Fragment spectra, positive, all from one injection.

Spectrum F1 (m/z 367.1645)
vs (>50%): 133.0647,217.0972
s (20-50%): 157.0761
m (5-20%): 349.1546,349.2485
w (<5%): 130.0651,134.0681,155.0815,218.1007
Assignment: Likely formula C21H22N2O4 ([M+H]+, ion C21H23N2O4+). It comes off at 5.2 min.
Peaks:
- m/z 349.1546 C21H21N2O3+
- m/z 217.0972 C12H13N2O2+
- m/z 157.0761 C10H9N2+
- m/z 155.0815 C7H11N2O2+
- m/z 133.0647 C9H9O+
- m/z 130.0651 C9H8N+

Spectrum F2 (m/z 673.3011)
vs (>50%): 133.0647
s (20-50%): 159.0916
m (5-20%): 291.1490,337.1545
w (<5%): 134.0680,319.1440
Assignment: Likely formula C20H20N2O3 ([2M+H]+, ion C40H41N4O6+). Another ion of the same compound would help confirm this. It comes off at 5.5 min.
Peaks:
- m/z 337.1545 C20H21N2O3+
- m/z 291.1490 C19H19N2O+
- m/z 159.0916 C10H11N2+
- m/z 133.0647 C9H9O+

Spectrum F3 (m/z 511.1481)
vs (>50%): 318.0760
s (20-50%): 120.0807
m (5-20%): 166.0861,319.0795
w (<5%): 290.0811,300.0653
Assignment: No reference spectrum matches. Formula candidates: C29H23N2O7+ (score 0.18, explains 97%). Fragments with one fitting formula: 120.0807 C8H10N+. It comes off at 5.5 min.

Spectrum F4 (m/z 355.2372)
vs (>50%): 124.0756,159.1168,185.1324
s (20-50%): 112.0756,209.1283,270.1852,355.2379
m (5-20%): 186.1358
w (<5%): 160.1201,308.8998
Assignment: Ion formula probably C22H31N2O2+. It comes off at 5.6 min.
Peaks:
- m/z 355.2379 C22H31N2O2+ precursor
- m/z 270.1852 C18H24NO+
- m/z 209.1283 C11H17N2O2+
- m/z 185.1324 C14H17+
- m/z 159.1168 C12H15+
- m/z 124.0756 C7H10NO+
- m/z 112.0756 C6H10NO+

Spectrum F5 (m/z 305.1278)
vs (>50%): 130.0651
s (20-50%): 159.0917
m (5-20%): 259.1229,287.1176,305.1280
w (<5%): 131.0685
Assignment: Likely formula C19H16N2O2 ([M+H]+, ion C19H17N2O2+). It comes off at 5.7 min.
Candidates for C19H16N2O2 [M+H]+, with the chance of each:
- 2-benzyl-4-(1H-indol-3-ylmethyl)-4H-1,3-oxazol-5-one, O=C1OC(Cc2ccccc2)=NC1Cc1c[nH]c2ccccc12 (0.19)
- none of these (0.81)
Peaks:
- m/z 305.1280 C19H17N2O2+ precursor
- m/z 287.1176 C19H15N2O+
- m/z 259.1229 C18H15N2+
- m/z 159.0917 C10H11N2+
- m/z 130.0651 C9H8N+

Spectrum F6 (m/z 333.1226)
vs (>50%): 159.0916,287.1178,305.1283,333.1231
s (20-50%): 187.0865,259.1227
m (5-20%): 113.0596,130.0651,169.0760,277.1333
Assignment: Ion formula probably C20H17N2O3+. It comes off at 5.7 min.
Peaks:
- m/z 333.1231 C20H17N2O3+ precursor
- m/z 305.1283 C19H17N2O2+
- m/z 287.1178 C19H15N2O+
- m/z 277.1333 C18H17N2O+
- m/z 259.1227 C18H15N2+
- m/z 187.0865 C11H11N2O+
- m/z 169.0760 C11H9N2+
- m/z 159.0916 C10H11N2+
- m/z 130.0651 C9H8N+
- m/z 113.0596 C6H9O2+

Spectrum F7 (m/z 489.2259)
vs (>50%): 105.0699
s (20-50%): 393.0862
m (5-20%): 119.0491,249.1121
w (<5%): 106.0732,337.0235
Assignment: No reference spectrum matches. Formula candidates: C30H33O6+ (score 0.25, explains 74%). Fragments with one fitting formula: 105.0699 C8H9+. It comes off at 5.9 min.

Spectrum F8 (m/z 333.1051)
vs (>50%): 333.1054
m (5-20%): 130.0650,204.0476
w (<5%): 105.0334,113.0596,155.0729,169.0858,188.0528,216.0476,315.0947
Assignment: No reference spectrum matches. Formula candidates: C17H15F2N2O3+ (score 0.59, explains 96%); C14H18N2NaO6+ (score 0.41, explains 96%). Top candidate: [M+H]+ of C17H14F2N2O3. Assuming C17H15F2N2O3+: peaks explained: 315.0947 C17H13F2N2O2+, 216.0476 C9H8F2NO3+, 204.0476 C8H8F2NO3+, 188.0528 C8H8F2NO2+, 169.0858 C9H13O3+, 130.0650 C9H8N+, 113.0596 C6H9O2+, 105.0334 C7H5O+. Mass differences fit H2O to 315.0947. It comes off at 6.9 min.

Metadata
Source: Streptomyces sp.
Instrument: Q Exactive
Extract: methanol
Time: 14 days
Medium: ISP-2 agar
Method: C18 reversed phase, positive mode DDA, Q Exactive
Material: culture extract
Dataset: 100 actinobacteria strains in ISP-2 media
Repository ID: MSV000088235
